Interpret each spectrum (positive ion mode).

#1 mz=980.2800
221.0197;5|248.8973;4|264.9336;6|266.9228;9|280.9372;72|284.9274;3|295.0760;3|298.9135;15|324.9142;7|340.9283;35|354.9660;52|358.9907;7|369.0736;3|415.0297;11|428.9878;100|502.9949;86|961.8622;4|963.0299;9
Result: Reads as siloxane background ion. This scan alone may not settle the call. Estimated probability 0.93. tR 24.5 min.

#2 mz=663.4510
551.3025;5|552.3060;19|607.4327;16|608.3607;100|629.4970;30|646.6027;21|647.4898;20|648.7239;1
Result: The ion is C42H64O4P+. This scan alone may not settle the call. Some main peaks are unassigned, so the spectrum may be mixed. tR 24.1 min.

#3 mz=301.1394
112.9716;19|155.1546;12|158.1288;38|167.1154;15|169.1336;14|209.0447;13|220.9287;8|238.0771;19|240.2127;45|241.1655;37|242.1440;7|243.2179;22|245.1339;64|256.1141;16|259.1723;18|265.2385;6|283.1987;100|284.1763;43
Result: Ion formula probably C16H22NaO4+. This ion alone may not settle the call. tR 26.5 min.

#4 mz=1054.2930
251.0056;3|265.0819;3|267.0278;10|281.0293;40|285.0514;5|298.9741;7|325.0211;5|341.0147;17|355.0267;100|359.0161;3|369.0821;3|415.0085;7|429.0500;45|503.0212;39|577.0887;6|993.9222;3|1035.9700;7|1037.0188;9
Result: Reads as siloxane background ion. This scan alone may not settle the call. Estimated probability 0.93. tR 25.0 min.

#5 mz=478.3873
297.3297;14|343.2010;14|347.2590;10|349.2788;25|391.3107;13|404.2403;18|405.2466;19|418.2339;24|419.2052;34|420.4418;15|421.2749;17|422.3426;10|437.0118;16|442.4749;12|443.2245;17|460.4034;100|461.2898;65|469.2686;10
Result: Ion formula probably C29H52NO4+. This scan alone may not settle the call. Some main peaks are unassigned, so the spectrum may be mixed. tR 25.3 min.

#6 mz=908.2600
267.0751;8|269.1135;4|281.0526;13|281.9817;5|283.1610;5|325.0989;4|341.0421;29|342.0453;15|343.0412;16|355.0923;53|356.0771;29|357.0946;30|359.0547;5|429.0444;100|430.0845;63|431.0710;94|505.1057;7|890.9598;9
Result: Reads as siloxane background ion. This scan alone may not settle the call. Estimated probability 0.93. tR 24.0 min.

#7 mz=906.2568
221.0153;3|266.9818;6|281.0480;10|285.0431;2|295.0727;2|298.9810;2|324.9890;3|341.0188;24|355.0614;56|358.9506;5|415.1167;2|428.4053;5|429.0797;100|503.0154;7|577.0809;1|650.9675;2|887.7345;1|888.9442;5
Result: Reads as siloxane background ion. This scan alone may not settle the call. Estimated probability 0.93. tR 24.0 min.

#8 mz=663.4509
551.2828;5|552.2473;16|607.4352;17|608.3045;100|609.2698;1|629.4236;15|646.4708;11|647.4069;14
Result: The ion is C42H64O4P+. This scan alone may not settle the call. Some main peaks are unassigned, so the spectrum may be mixed. tR 25.6 min.

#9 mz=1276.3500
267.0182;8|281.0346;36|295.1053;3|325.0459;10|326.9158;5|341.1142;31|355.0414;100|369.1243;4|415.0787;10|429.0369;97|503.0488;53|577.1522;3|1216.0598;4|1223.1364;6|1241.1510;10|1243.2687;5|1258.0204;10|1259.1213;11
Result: Reads as siloxane background ion. This scan alone may not settle the call. Estimated probability 0.93. tR 26.1 min.

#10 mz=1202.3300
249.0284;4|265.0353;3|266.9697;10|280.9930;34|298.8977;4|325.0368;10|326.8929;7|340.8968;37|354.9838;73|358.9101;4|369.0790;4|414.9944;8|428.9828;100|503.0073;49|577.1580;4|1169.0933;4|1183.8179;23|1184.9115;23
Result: Reads as siloxane background ion. This scan alone may not settle the call. Estimated probability 0.93. tR 25.8 min.

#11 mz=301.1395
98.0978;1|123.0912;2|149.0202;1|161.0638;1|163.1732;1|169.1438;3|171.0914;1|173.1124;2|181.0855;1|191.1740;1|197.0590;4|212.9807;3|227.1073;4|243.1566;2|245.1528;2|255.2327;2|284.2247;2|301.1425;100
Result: Ion formula probably C16H22NaO4+. This scan alone may not settle the call. tR 24.0 min.

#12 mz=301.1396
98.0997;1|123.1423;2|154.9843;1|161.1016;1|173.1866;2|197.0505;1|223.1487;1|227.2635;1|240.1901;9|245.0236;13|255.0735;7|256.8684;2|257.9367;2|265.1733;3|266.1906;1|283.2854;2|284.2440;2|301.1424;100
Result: Ion formula probably C16H22NaO4+. This scan alone may not settle the call. tR 25.5 min.

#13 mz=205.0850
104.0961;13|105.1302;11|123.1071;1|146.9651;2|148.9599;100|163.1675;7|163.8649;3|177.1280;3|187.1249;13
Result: Ion formula probably C12H13O3+. This scan alone may not settle the call. Some main peaks are unassigned, so the spectrum may be mixed. tR 24.3 min.

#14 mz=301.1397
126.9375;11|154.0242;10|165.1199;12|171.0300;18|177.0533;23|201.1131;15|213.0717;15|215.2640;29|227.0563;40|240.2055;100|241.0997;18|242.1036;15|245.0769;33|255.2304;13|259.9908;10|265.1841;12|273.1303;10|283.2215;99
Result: Ion formula probably C16H22NaO4+. This scan alone may not settle the call. tR 23.4 min.

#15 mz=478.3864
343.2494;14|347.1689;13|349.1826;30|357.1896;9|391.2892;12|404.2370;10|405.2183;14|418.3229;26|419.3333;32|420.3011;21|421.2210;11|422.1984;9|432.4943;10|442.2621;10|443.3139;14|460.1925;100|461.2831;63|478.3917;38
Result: Ion formula probably C29H52NO4+. This scan alone may not settle the call. Some main peaks are unassigned, so the spectrum may be mixed. tR 24.9 min.

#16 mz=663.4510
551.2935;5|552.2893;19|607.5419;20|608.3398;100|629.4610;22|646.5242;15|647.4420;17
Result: The ion is C42H64O4P+. This scan alone may not settle the call. Some main peaks are unassigned, so the spectrum may be mixed. tR 23.7 min.

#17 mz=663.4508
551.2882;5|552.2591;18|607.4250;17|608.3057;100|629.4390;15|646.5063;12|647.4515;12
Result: The ion is C42H64O4P+. This scan alone may not settle the call. Some main peaks are unassigned, so the spectrum may be mixed. tR 26.0 min.

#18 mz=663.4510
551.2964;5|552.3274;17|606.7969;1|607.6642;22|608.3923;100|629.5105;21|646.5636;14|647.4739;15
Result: The ion is C42H64O4P+. This scan alone may not settle the call. Some main peaks are unassigned, so the spectrum may be mixed. tR 25.2 min.

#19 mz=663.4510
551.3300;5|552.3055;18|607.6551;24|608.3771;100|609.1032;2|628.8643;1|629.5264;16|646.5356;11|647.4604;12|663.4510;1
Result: The ion is C42H64O4P+. This scan alone may not settle the call. Some main peaks are unassigned, so the spectrum may be mixed. tR 23.0 min.

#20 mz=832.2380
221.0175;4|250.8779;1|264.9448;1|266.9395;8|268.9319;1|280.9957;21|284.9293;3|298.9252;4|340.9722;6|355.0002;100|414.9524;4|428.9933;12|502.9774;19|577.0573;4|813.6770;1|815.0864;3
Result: Reads as siloxane background ion. This scan alone may not settle the call. Estimated probability 0.93. tR 23.4 min.

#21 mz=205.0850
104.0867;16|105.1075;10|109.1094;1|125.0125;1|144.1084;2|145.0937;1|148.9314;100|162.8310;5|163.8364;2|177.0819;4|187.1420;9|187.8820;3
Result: The ion is C12H13O3+. This scan alone may not settle the call. Some main peaks are unassigned, so the spectrum may be mixed. tR 23.8 min.

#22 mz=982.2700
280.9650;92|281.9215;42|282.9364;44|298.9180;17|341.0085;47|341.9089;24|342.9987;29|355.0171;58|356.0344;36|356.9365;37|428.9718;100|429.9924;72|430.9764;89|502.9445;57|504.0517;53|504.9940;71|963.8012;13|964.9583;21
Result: Reads as siloxane background ion. This scan alone may not settle the call. Estimated probability 0.87. tR 24.5 min.

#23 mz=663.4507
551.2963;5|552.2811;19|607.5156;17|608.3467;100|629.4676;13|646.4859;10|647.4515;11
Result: The ion is C42H64O4P+. This scan alone may not settle the call. Some main peaks are unassigned, so the spectrum may be mixed. tR 26.6 min.

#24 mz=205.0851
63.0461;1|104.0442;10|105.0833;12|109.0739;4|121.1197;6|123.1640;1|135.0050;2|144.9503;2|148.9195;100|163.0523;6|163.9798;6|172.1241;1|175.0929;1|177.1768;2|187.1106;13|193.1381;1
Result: Ion formula probably C12H13O3+. This scan alone may not settle the call. Some main peaks are unassigned, so the spectrum may be mixed. tR 25.8 min.

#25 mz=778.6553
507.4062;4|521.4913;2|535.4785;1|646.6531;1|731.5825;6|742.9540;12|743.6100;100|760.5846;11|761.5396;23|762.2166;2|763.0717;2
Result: Ion formula probably C47H88NO7+. This scan alone may not settle the call. tR 26.4 min.

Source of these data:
Acquired on: LTQ Velos ETD
Run type: blank
Method: LC-MS/MS lipidomics, positive mode
Title: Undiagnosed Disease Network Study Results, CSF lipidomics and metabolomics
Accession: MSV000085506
